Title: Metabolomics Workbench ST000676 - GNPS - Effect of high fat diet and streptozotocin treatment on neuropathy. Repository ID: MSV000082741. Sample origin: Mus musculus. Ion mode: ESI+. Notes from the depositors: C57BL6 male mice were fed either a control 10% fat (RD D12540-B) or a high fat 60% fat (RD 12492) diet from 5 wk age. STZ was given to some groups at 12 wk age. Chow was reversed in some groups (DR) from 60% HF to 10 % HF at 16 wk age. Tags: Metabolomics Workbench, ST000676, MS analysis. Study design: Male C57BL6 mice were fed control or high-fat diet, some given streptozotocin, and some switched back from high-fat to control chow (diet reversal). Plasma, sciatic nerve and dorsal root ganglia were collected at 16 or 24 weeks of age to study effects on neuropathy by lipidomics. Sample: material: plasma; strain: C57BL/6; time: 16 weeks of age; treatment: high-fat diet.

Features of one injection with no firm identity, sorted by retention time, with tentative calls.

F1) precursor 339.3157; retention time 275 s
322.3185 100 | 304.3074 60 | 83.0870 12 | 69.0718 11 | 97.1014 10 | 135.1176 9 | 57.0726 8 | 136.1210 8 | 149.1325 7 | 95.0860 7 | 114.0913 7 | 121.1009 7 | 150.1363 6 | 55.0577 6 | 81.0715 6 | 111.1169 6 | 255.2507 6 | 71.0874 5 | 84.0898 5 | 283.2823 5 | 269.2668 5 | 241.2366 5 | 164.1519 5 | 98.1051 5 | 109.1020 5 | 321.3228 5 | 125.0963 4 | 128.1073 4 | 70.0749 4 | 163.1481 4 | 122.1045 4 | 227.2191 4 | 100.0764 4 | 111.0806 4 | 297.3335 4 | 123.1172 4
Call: Fragments with one fitting formula: 135.1176 C10H15+, 121.1009 C9H13+, 111.1169 C8H15+, 97.1014 C7H13+, 95.0860 C7H11+.

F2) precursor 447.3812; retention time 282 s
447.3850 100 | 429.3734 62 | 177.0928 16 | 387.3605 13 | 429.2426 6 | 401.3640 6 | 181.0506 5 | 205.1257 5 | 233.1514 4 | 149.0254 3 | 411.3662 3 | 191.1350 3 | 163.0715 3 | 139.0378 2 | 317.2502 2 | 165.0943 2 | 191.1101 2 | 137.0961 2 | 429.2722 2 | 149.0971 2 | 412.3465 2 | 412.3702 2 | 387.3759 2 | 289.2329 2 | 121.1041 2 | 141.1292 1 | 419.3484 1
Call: Losses from the precursor: H2O to 429.3734, C2H4O2 to 387.3605. Formula candidates: C29H51O3+ (32% of fragment height). If C29H51O3+: peaks explained: 429.3734 C29H49O2+, 387.3605 C27H47O+.

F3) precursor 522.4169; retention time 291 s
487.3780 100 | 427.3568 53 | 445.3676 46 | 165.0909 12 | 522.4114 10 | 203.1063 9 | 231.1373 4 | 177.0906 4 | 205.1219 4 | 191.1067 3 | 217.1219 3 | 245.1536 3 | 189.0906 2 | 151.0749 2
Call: Ion C31H56NO5+, likely [M+NH4]+ of C31H52O5; structure open. Confidence 0.90.
Peak formulas, by exact mass: 165.0909: C10H13O2+; 177.0906: C11H13O2+; 203.1063: C13H15O2+; 231.1373: C15H19O2+; 427.3568: C29H47O2+ (loss of C2H9NO3); 445.3676: C29H49O3+ (loss of C2H7NO2); 487.3780: C31H51O4+ (loss of H2O + NH3); 522.4114: C31H56NO5+ (precursor)

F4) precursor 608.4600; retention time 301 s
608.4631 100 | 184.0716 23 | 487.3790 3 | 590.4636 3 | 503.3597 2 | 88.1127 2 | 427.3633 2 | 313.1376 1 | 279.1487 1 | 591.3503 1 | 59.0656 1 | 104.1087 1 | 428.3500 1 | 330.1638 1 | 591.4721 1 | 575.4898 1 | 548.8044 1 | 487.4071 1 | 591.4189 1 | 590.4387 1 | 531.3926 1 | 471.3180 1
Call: The ion is C32H67NO7P+. This scan alone may not settle the call.

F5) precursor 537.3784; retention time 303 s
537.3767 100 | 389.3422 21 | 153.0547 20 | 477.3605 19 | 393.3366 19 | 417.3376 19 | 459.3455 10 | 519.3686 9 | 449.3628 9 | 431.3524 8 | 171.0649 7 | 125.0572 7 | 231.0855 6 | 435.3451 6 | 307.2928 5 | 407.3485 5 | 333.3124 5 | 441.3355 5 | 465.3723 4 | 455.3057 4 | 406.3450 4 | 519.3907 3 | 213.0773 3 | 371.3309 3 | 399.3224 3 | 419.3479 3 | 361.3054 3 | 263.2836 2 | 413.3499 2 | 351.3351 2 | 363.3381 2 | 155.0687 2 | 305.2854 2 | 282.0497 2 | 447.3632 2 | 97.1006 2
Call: Losses from the precursor: H2O to 519.3686, C2H4O2 to 477.3605. Fragments with one fitting formula: 97.1006 C7H13+. Formula candidates: C32H49N4O3+ (92% of fragment height).

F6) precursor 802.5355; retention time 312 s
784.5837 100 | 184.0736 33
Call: Ion formula probably C46H77NO8P+.

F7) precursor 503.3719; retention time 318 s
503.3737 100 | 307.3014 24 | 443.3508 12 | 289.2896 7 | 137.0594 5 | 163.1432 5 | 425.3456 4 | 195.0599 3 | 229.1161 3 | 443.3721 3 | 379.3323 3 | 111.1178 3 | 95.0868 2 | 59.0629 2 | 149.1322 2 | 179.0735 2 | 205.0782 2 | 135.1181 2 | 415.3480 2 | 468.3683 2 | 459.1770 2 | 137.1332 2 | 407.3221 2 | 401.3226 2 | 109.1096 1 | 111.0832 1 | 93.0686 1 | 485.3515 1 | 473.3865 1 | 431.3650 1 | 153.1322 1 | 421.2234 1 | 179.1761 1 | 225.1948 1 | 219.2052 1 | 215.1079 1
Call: Ion formula probably C31H51O5+. Confidence 0.80.
Peak formulas, by exact mass: 111.1178: C8H15+; 137.0594: C8H9O2+; 137.1332: C10H17+; 149.1322: C11H17+; 215.1079: C14H15O2+; 289.2896: C21H37+; 307.3014: C21H39O+ (loss of C10H12O4); 401.3226: C30H41+ (loss of CH10O5); 443.3508: C29H47O3+ (loss of C2H4O2); 503.3737: C31H51O5+ (precursor)

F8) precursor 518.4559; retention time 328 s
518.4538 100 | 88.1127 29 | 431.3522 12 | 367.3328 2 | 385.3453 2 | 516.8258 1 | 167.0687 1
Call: Formula candidates: C33H60NO3+ (71% of fragment height). If right, neutral C33H59NO3, [M+H]+. If C33H60NO3+: peaks explained: 431.3522 C28H47O3+, 385.3453 C27H45O+, 88.1127 C5H14N+.

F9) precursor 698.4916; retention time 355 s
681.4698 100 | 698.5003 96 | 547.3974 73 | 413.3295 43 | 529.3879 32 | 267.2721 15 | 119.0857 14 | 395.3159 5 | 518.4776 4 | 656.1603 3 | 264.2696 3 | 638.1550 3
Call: Ion formula probably C42H68NO7+. Confidence 0.64.
Peak formulas, by exact mass: 119.0857: C9H11+; 395.3159: C24H43O4+; 529.3879: C33H53O5+ (loss of C9H15NO2); 547.3974: C33H55O6+ (loss of C9H13NO); 681.4698: C42H65O7+ (loss of NH3); 698.5003: C42H68NO7+ (precursor)

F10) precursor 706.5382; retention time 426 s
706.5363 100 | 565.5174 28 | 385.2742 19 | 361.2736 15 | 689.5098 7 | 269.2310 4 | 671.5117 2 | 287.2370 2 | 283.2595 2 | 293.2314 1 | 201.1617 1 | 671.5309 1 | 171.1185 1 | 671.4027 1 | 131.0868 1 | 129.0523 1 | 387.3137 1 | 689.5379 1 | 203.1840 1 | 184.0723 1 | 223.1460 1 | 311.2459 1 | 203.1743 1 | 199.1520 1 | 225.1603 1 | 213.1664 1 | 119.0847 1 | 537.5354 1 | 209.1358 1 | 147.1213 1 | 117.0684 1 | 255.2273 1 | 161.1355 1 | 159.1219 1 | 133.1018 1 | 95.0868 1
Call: The ion is C45H72NO5+. Confidence 0.99.
Peak formulas, by exact mass: 287.2370: C20H31O+; 293.2314: C15H33O5+; 361.2736: C23H37O3+; 385.2742: C25H37O3+; 689.5098: C45H69O5+ (loss of NH3); 706.5363: C45H72NO5+ (precursor)

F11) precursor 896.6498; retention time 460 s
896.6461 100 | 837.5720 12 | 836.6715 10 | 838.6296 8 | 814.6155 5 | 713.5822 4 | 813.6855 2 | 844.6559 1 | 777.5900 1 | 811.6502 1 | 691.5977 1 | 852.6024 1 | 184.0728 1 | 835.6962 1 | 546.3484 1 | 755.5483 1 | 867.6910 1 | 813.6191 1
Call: Tentatively the lipid PC O-44:7 (C52H92NO7P, [M+Na]+). This ion alone may not settle the call. Confidence 0.65.
Peak formulas, by exact mass: 755.5483: C50H76O3P+ (loss of C2H16NNaO4); 814.6155: C49H85NO6P+ (loss of C3H7NaO); 837.5720: C49H83NaO7P+ (loss of C3H9N); 838.6296: C52H87O6P+•; 896.6461: C52H92NNaO7P+ (precursor)

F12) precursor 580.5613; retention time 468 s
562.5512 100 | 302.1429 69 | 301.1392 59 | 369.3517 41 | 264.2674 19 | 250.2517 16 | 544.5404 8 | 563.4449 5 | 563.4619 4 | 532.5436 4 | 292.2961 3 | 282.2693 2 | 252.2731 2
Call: Ion formula probably C37H74NO3+. This scan alone may not settle the call.

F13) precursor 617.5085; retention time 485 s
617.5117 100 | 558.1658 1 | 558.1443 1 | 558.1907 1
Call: The ion is C37H70NaO5+. This ion alone may not settle the call.

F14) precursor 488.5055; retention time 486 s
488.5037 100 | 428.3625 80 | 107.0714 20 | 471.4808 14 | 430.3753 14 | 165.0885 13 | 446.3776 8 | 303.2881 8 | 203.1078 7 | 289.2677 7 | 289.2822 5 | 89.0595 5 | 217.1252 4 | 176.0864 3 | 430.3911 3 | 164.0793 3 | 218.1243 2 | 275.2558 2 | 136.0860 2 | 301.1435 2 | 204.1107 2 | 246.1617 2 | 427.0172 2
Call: The ion is C30H66NO3+. This scan alone may not settle the call.

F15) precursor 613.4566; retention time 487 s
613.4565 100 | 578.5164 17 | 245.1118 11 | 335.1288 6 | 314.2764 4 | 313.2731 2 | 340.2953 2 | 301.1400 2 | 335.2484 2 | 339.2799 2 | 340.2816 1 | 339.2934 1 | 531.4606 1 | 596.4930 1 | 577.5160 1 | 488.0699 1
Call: The ion is C40H62NaO3+. This ion alone may not settle the call.

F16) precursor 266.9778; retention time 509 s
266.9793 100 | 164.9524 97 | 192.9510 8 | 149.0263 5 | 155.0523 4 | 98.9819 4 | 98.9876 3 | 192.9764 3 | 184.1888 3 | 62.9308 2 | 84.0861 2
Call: Likely inorganic or metal-containing ion. Confidence 0.80.
